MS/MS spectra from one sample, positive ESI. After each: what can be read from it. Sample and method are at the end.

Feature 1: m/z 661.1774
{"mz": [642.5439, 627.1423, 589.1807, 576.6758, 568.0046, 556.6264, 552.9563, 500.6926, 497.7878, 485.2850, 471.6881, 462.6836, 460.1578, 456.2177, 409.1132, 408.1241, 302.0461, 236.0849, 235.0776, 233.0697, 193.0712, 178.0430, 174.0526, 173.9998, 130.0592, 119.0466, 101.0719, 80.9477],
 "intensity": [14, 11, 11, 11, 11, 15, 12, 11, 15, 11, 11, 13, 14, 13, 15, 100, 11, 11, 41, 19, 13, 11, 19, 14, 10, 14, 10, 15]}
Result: Ion formula probably C32H29N4O12+. This ion alone may not settle the call. RT 2.7 min.

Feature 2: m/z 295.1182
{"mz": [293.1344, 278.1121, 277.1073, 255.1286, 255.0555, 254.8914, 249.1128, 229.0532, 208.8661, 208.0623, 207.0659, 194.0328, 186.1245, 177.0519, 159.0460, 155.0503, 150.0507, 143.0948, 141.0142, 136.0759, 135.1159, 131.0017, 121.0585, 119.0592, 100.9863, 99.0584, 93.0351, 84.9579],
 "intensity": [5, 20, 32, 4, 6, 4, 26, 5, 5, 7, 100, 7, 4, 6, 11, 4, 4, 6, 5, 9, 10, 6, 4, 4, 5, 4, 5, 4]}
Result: Precursor loses H2O to 277.1073, CH2O2 to 249.1128. Small ions: 135.1159 C10H15+. Tentative formulas, best first: C16H15N4O2+ (score 0.39, explains 45%). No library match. RT 2.9 min.

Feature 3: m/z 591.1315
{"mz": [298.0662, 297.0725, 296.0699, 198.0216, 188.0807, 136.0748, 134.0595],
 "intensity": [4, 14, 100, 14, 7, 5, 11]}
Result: [2M+H]+ of C12H13N3O4S; best candidate, uncertain: Acetyl-sulfamethoxazole, CC(=O)Nc1ccc(S(=O)(=O)Nc2cc(C)on2)cc1. This ion alone may not settle the call. RT 2.9 min.
Peaks:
  134.0595 C8H8NO+
  136.0748 C8H10NO+
  188.0807 C10H10N3O+
  198.0216 C8H8NO3S+

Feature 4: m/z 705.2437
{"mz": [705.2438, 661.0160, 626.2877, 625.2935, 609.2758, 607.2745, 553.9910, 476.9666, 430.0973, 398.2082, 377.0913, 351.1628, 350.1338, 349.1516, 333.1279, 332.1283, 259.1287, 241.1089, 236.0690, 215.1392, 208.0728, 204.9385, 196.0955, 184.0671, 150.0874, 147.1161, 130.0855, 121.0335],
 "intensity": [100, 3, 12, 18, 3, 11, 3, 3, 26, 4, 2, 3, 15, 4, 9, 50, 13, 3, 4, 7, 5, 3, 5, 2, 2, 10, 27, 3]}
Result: Small ions: 147.1161 C11H15+, 130.0855 C6H12NO2+. No confident formula. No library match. RT 3.2 min.

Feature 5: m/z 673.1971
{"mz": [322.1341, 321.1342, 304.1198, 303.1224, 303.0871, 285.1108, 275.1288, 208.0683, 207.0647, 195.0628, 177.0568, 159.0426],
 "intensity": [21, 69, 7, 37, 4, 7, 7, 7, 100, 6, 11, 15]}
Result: No confident formula. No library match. RT 3.4 min.

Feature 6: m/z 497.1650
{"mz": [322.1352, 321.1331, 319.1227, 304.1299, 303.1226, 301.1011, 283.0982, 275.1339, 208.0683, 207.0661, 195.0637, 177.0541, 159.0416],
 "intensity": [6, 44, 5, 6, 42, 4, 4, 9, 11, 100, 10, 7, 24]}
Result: Ion formula probably C23H29O12+. This ion alone may not settle the call. RT 3.4 min.

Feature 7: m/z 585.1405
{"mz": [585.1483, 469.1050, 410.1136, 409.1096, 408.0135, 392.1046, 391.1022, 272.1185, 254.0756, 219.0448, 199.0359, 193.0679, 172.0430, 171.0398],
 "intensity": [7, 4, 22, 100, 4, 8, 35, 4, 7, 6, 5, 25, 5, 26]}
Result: Ion formula probably C23H30NaO16+. RT 3.5 min.
Peaks:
  199.0359 C10H8NaO3+
  391.1022 C19H19O9+
  409.1096 C17H22NaO10+

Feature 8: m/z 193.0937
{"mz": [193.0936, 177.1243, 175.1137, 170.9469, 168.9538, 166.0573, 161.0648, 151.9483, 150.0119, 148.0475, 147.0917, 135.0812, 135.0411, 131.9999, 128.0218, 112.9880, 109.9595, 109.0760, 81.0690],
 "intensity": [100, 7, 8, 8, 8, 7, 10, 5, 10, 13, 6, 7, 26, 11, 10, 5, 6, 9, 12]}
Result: Small ions: 109.0760 C6H9N2+, 81.0690 C6H9+. No confident formula. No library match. RT 3.5 min.

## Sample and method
Species: Homo sapiens
Instrument: maXis 4G
Preparation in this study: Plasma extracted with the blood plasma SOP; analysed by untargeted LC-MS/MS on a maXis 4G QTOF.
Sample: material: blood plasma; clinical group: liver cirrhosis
Title: Nobel twin study blood plasma
